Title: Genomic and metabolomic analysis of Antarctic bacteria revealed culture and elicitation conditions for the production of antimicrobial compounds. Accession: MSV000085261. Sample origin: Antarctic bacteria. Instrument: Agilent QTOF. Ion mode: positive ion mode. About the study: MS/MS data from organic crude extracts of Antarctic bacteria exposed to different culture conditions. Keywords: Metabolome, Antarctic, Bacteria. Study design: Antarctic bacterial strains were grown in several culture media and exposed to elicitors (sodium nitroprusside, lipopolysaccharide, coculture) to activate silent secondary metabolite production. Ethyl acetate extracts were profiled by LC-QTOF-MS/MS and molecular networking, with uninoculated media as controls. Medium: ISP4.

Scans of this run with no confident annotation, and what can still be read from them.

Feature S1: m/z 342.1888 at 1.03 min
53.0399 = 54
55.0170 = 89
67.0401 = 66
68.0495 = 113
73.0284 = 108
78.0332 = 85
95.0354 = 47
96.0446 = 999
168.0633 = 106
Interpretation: Small ions: 73.0284 C3H5O2+, 68.0495 C4H6N+, 55.0170 C3H3O+, 53.0399 C4H5+.

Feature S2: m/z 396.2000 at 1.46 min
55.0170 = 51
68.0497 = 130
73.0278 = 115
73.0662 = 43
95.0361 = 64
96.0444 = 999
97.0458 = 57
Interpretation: Small ions: 73.0278 C3H5O2+, 68.0497 C4H6N+, 55.0170 C3H3O+.

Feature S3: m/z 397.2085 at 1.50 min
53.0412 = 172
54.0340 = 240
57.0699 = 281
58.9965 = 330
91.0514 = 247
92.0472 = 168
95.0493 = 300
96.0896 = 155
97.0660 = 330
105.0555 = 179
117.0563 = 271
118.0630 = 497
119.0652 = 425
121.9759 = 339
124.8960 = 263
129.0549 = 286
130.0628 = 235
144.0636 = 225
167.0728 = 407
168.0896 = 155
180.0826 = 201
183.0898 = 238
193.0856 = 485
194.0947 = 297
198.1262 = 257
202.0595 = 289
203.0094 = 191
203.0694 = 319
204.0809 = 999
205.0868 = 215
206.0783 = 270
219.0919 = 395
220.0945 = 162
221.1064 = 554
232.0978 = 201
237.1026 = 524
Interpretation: Small ions: 97.0660 C6H9O+, 57.0699 C4H9+, 54.0340 C3H4N+.

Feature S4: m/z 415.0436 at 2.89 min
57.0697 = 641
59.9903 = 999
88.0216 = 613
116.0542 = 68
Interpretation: Small ions: 57.0697 C4H9+. Ranked ion formulas (unconfirmed): C15H15N2O10S+ (score 0.09, explains 85%).
